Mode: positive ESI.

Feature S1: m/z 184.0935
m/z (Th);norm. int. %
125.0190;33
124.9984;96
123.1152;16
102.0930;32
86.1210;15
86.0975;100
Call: Ion formula probably C7H15NNaO3+. This spectrum alone may not be enough to confirm it. Much of the strong signal is not assigned to this ion.

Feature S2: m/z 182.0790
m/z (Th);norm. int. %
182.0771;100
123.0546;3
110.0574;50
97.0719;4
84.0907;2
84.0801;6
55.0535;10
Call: Ion formula probably C7H13NNaO3+. Confidence 0.68.
Peak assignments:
  55.0535 C4H7+
  84.0801 C5H10N+ (C2H3NaO3 lost)
  110.0574 C4H9NNaO+ (C3H4O2 lost)
  182.0771 C7H13NNaO3+ (precursor)

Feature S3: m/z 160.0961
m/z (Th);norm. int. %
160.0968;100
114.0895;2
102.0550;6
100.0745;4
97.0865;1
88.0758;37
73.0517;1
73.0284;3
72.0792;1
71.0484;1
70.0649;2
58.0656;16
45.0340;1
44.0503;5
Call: Likely Betonicine, C[N+]1(C)CC(O)CC1C(=O)[O-] (C7H13NO3, [M+H]+). Confidence 0.84.
Peak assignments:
  44.0503 C2H6N+
  58.0656 C3H8N+ dimethyliminium
  70.0649 C4H8N+ pyrrolinium (proline/pyrrolidine immonium)
  73.0284 C3H5O2+ (C4H9NO lost)
  88.0758 C4H10NO+ (C3H4O2 lost)
  102.0550 C4H8NO2+ (C3H6O lost)
  160.0968 C7H14NO3+ (precursor)
Candidates, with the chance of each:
  Betonicine, C[N+]1(C)CC(O)CC1C(=O)[O-] as [M+H]+: 0.84
  4-methyl-1,4-oxazepane-6-carboxylic acid, CN1CCOCC(C(=O)O)C1 as [M+H]+: 0.05
  4-hydroxy-1,1-dimethyl-3-pyrrolidin-1-iumcarboxylic acid, C[N+]1(C)CC(O)C(C(=O)O)C1 as [M]+: 0.04
  not listed: 0.07

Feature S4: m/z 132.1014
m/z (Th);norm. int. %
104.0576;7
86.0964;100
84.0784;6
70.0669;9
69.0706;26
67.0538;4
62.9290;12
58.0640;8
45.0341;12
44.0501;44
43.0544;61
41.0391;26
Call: [M+H]+ of C6H13NO2; a weak lead is Isoleucine, CCC(C)C(N)C(=O)O or something close to it. Class: Carboxylic acids and derivatives. Confidence 0.65.
Peak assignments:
  41.0391 C3H5+ (C3H9NO2 lost)
  43.0544 C3H7+ (C3H7NO2 lost)
  44.0501 C2H6N+ (C4H8O2 lost)
  45.0341 C2H5O+ (C4H9NO lost)
  67.0538 C5H7+ (CH7NO2 lost)
  69.0706 C5H9+ (CH5NO2 lost)
  86.0964 C5H12N+ (CH2O2 lost)
Candidates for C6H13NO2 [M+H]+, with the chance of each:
  Isoleucine, CCC(C)C(N)C(=O)O: 0.65
  Leucine, CC(C)CC(N)C(=O)O: 0.16
  not listed: 0.19

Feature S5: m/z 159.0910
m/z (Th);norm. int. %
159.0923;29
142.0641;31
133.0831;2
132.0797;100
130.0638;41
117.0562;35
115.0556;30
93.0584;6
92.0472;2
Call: Likely formula C10H10N2 ([M+H]+, ion C10H11N2+). Confidence 0.80.
Peak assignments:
  117.0562 C8H7N+•
  132.0797 C9H10N+ (HCN lost)
  142.0641 C10H8N+ (NH3 lost)
  159.0923 C10H11N2+ (precursor)
Candidates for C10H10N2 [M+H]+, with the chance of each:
  1,2,3,4-tetrahydropyrrolo[2,3-b]indole, c1ccc2c3c([nH]c2c1)NCC3: 0.15
  not listed: 0.85

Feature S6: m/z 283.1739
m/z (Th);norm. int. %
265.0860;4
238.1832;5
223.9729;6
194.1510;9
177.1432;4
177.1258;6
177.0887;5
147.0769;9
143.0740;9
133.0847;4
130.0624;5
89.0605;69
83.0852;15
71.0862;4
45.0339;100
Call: Candidate ion formulas, none certain: C12H27O7+ (score 0.52, explains 50%). The first would be C12H26O7 as [M+H]+. If C12H27O7+: fragments: 89.0605 C4H9O2+, 83.0852 C6H11+, 45.0339 C2H5O+.

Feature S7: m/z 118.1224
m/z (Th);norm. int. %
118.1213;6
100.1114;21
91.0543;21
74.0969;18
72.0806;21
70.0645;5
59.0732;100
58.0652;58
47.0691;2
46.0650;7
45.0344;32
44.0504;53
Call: Likely N,N-Diethylethanolamine, CCN(CC)CCO (C6H15NO, [M+H]+). Class: Organonitrogen compounds. Confidence 0.80.
Peak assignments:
  44.0504 C2H6N+ (C4H10O lost)
  45.0344 C2H5O+ (C4H11N lost)
  46.0650 C2H8N+ (C4H8O lost)
  58.0652 C3H8N+ (C3H8O lost)
  70.0645 C4H8N+ (C2H8O lost)
  72.0806 C4H10N+ (C2H6O lost)
  74.0969 C4H12N+ (C2H4O lost)
  100.1114 C6H14N+ (H2O lost)
  118.1213 C6H16NO+ (precursor)
Candidates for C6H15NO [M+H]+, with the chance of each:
  N,N-Diethylethanolamine, CCN(CC)CCO: 0.80
  not listed: 0.20

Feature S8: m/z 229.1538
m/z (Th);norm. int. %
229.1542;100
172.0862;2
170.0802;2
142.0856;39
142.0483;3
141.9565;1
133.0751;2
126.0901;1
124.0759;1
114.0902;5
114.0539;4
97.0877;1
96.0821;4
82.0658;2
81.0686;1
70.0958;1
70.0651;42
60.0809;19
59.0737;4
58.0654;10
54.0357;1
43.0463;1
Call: Tentatively Tmap, CC(C(=O)N1CCCC1C(=O)[O-])[N+](C)(C)C (C11H21N2O3, [M]+). Confidence 0.69.
Peak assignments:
  58.0654 C3H8N+
  60.0809 C3H10N+
  70.0651 C4H8N+
  82.0658 C5H8N+
  114.0539 C5H8NO2+
  133.0751 C8H9N2+ (C3H12O3 lost)
  142.0856 C7H12NO2+ (C4H9NO lost)
  170.0802 C8H12NO3+ (C3H9N lost)
  229.1542 C11H21N2O3+ (precursor)
Candidates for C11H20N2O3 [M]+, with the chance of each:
  Tmap, CC(C(=O)N1CCCC1C(=O)[O-])[N+](C)(C)C: 0.69
  not listed: 0.31

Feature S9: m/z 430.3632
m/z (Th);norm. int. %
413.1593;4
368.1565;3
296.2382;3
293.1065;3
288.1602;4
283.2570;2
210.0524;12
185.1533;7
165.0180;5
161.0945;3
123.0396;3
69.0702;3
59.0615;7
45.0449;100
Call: Candidate ion formulas, none certain: C23H48N3O4+ (score 0.20, explains 52%).

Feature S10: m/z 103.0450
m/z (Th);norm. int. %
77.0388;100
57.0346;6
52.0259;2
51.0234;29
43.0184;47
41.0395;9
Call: Fragments with one fitting formula: 41.0395 C3H5+.

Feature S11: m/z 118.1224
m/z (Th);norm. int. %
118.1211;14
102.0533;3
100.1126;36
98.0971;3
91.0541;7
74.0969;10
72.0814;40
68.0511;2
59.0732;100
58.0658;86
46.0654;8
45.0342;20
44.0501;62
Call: Likely N,N-Diethylethanolamine, CCN(CC)CCO (C6H15NO, [M+H]+). Confidence 0.80.
Peak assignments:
  44.0501 C2H6N+ (C4H10O lost)
  45.0342 C2H5O+ (C4H11N lost)
  46.0654 C2H8N+ (C4H8O lost)
  58.0658 C3H8N+ (C3H8O lost)
  72.0814 C4H10N+ (C2H6O lost)
  74.0969 C4H12N+ (C2H4O lost)
  100.1126 C6H14N+ (H2O lost)
  118.1211 C6H16NO+ (precursor)
Candidates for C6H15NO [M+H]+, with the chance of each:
  N,N-Diethylethanolamine, CCN(CC)CCO: 0.80
  not listed: 0.20

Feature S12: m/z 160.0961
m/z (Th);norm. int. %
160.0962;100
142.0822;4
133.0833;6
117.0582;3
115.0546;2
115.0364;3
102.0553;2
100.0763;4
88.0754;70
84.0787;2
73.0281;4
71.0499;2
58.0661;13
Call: Likely Betonicine, C[N+]1(C)CC(O)CC1C(=O)[O-] (C7H13NO3, [M+H]+). A better scan would help confirm this. Confidence 0.80.
Peak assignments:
  73.0281 C3H5O2+ (C4H9NO lost)
  88.0754 C4H10NO+ (C3H4O2 lost)
  100.0763 C5H10NO+ (C2H4O2 lost)
  160.0962 C7H14NO3+ (precursor)
Candidates, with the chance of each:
  Betonicine, C[N+]1(C)CC(O)CC1C(=O)[O-] as [M+H]+: 0.80
  4-methyl-1,4-oxazepane-6-carboxylic acid, CN1CCOCC(C(=O)O)C1 as [M+H]+: 0.04
  4-hydroxy-1,1-dimethyl-3-pyrrolidin-1-iumcarboxylic acid, C[N+]1(C)CC(O)C(C(=O)O)C1 as [M]+: 0.03
  not listed: 0.13

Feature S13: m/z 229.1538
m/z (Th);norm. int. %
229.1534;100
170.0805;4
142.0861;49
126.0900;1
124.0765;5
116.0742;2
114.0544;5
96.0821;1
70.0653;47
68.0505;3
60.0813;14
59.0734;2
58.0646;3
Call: Likely Tmap, CC(C(=O)N1CCCC1C(=O)[O-])[N+](C)(C)C (C11H21N2O3, [M]+). Class: Carboxylic acids and derivatives. Confidence 0.70.
Peak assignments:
  58.0646 C3H8N+
  60.0813 C3H10N+ protonated trimethylamine
  70.0653 C4H8N+ pyrrolinium (proline/pyrrolidine immonium)
  114.0544 C5H8NO2+
  124.0765 C7H10NO+
  142.0861 C7H12NO2+ (C4H9NO lost)
  170.0805 C8H12NO3+ (C3H9N lost)
  229.1534 C11H21N2O3+ (precursor)
Candidates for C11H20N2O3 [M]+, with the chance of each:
  Tmap, CC(C(=O)N1CCCC1C(=O)[O-])[N+](C)(C)C: 0.70
  not listed: 0.30

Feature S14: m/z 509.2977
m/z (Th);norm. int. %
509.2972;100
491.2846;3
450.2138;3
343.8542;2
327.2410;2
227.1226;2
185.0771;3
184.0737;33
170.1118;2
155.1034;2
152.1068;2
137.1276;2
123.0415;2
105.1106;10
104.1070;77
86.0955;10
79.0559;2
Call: Fragments with one fitting formula: 104.1070 C5H14NO+, 86.0955 C5H12N+. Often a marker: 104.1070 (choline); isomers are possible.

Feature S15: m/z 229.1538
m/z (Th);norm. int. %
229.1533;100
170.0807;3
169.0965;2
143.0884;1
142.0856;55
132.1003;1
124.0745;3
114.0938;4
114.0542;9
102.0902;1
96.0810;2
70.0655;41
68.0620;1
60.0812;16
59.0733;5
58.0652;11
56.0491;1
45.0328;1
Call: Tentatively Tmap, CC(C(=O)N1CCCC1C(=O)[O-])[N+](C)(C)C (C11H21N2O3, [M]+). Class: Carboxylic acids and derivatives. Confidence 0.70.
Peak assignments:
  58.0652 C3H8N+
  60.0812 C3H10N+
  70.0655 C4H8N+
  96.0810 C6H10N+
  114.0542 C5H8NO2+
  142.0856 C7H12NO2+ (C4H9NO lost)
  170.0807 C8H12NO3+ (C3H9N lost)
  229.1533 C11H21N2O3+ (precursor)
Candidates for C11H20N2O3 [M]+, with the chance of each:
  Tmap, CC(C(=O)N1CCCC1C(=O)[O-])[N+](C)(C)C: 0.70
  not listed: 0.30

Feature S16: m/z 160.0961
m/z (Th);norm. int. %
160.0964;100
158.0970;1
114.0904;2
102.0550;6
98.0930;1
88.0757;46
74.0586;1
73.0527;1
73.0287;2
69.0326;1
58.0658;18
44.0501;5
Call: Likely Betonicine, C[N+]1(C)CC(O)CC1C(=O)[O-] (C7H13NO3, [M+H]+). Confidence 0.85.
Peak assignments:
  44.0501 C2H6N+
  58.0658 C3H8N+ dimethyliminium
  73.0287 C3H5O2+ (C4H9NO lost)
  88.0757 C4H10NO+ (C3H4O2 lost)
  102.0550 C4H8NO2+ (C3H6O lost)
  160.0964 C7H14NO3+ (precursor)
Candidates, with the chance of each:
  Betonicine, C[N+]1(C)CC(O)CC1C(=O)[O-] as [M+H]+: 0.85
  4-methyl-1,4-oxazepane-6-carboxylic acid, CN1CCOCC(C(=O)O)C1 as [M+H]+: 0.05
  4-hydroxy-1,1-dimethyl-3-pyrrolidin-1-iumcarboxylic acid, C[N+]1(C)CC(O)C(C(=O)O)C1 as [M]+: 0.04
  not listed: 0.06

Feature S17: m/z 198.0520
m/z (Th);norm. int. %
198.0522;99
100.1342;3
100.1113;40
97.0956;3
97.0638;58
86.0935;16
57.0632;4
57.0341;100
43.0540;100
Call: Precursor loses C2H8NO4P to 57.0341. Fragments with one fitting formula: 57.0341 C3H5O+, 43.0540 C3H7+.

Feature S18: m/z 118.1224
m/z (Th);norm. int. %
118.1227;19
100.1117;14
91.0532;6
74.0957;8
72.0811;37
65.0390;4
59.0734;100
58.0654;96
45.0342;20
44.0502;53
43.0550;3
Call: Likely N,N-Diethylethanolamine, CCN(CC)CCO (C6H15NO, [M+H]+). Class: Organonitrogen compounds. Confidence 0.80.
Peak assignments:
  44.0502 C2H6N+ (C4H10O lost)
  45.0342 C2H5O+ (C4H11N lost)
  58.0654 C3H8N+ (C3H8O lost)
  72.0811 C4H10N+ (C2H6O lost)
  74.0957 C4H12N+ (C2H4O lost)
  100.1117 C6H14N+ (H2O lost)
  118.1227 C6H16NO+ (precursor)
Candidates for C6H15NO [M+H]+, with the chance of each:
  N,N-Diethylethanolamine, CCN(CC)CCO: 0.80
  not listed: 0.20

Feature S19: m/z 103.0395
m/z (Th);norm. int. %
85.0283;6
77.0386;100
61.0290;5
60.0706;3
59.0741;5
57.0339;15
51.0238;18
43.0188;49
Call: Composition C4H7O3+; not identified further. Possibly formed in the source. Much of the strong signal is not assigned to this ion.

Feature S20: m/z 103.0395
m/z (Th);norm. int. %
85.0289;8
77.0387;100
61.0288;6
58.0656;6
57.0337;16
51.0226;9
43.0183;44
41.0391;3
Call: Composition C4H7O3+; not identified further. Possibly formed in the source. Much of the strong signal is not assigned to this ion.

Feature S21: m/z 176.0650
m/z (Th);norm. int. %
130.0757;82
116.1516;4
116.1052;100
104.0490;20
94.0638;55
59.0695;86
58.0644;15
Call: No annotation.

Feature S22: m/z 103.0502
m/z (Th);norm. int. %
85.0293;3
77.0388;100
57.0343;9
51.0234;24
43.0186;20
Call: Fragments with one fitting formula: 57.0343 C3H5O+, 43.0186 C2H3O+.

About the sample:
Source: Homo sapiens
Instrument: 6545 Q-TOF LC/MS
Dataset: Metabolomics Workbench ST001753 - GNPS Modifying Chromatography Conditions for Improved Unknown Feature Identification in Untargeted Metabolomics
